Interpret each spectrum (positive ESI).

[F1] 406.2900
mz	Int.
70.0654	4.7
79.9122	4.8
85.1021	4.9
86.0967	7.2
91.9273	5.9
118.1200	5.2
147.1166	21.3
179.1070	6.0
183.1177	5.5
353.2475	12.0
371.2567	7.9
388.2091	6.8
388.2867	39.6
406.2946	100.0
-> By mass alone: 147.1166 C11H15+, 86.0967 C5H12N+, 70.0654 C4H8N+. tR 227 s.

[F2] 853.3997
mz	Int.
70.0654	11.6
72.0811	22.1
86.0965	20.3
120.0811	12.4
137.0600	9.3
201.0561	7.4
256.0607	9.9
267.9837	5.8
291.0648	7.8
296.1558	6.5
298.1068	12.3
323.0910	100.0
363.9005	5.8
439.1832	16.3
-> By mass alone: 120.0811 C8H10N+, 86.0965 C5H12N+, 72.0811 C4H10N+, 70.0654 C4H8N+. tR 232 s.

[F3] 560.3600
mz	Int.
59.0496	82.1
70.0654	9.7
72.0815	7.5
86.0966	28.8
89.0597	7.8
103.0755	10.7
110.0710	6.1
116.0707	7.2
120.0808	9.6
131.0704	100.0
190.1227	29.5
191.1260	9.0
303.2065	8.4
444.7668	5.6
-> By mass alone: 131.0704 C6H11O3+, 120.0808 C8H10N+, 116.0707 C5H10NO2+, 110.0710 C5H8N3+, 103.0755 C5H11O2+, 89.0597 C4H9O2+, 86.0966 C5H12N+, 72.0815 C4H10N+, 70.0654 C4H8N+, 59.0496 C3H7O+. tR 232 s.

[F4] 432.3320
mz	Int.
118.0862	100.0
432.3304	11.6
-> Tentative formulas, best first: C23H46NO6+ (62% of fragment height). By mass alone: 118.0862 C5H12NO2+. tR 236 s.

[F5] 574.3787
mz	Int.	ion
59.0496	100.0	C3H7O+
60.9488	3.8
70.0655	3.9
86.0965	8.8
89.0594	4.4	C4H9O2+
103.0753	26.2	C5H11O2+
117.0908	7.2	C6H13O2+
130.0661	4.9
131.0703	99.9	C6H11O3+
208.9030	5.2
288.0298	4.8
492.8622	5.6
-> Ion C26H56NO12+, likely [M+NH4]+ of C26H52O12; structure open. (p = 0.89). tR 247 s.
Chance of each structure: 11% COCCOCCOCCOCCOCCOCCOCCOCCOCCOCCC(=O)OC(C)(C)C as [M+NH4]+ | 5% COCCOCCOCCOCCOCCOCCNCCOCCOCCOCCOCCOCCOC as [M+H]+ | 5% CCCCOCCOCCOCCOCCOCCOCCOCCOCCOCCOCCC(=O)OC as [M+NH4]+ | 79% something else

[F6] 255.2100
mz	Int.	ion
81.0701	7.7	C6H9+
84.9597	5.6
93.0700	5.4	C7H9+
144.0442	5.8
145.1010	24.1	C11H13+
147.1169	11.9	C11H15+
159.1169	22.8	C12H15+
161.1320	6.2	C12H17+
173.1327	22.9	C13H17+
199.1486	8.1	C15H19+
236.9686	6.4
255.2106	100.0	C19H27+ (precursor)
-> Ion formula C19H27+; adduct and structure open. Class: Steroids and steroid derivatives. (p = 1.00). tR 249 s.
Chance of each structure for C19H30O2 [M+H-2H2O]+: 30% 4-Androstenediol, CC12CCC(O)C=C1CCC1C2CCC2(C)C(O)CCC12 | 11% CC12C=CCC1C1C(O)CC3CC(O)CCC3(C)C1CC2 | 59% something else

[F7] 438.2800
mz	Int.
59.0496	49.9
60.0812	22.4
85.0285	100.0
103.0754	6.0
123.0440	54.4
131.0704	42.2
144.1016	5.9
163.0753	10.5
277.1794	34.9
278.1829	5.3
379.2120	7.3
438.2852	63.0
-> By mass alone: 131.0704 C6H11O3+, 123.0440 C7H7O2+, 103.0754 C5H11O2+, 85.0285 C4H5O2+, 60.0812 C3H10N+, 59.0496 C3H7O+. tR 251 s.

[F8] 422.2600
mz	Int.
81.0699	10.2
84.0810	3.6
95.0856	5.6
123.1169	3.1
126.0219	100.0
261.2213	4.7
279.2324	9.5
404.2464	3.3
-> By mass alone: 95.0856 C7H11+, 81.0699 C6H9+. tR 251 s.

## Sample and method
Source: Mus musculus
MS platform: Q Exactive
Run details: extract: methanol-water (1:1); method: reverse phase C18, positive ESI, Q Exactive; material: esophagus
Dataset: ABX 3D Mouse Plates 1-16
Keywords: 3DMouse
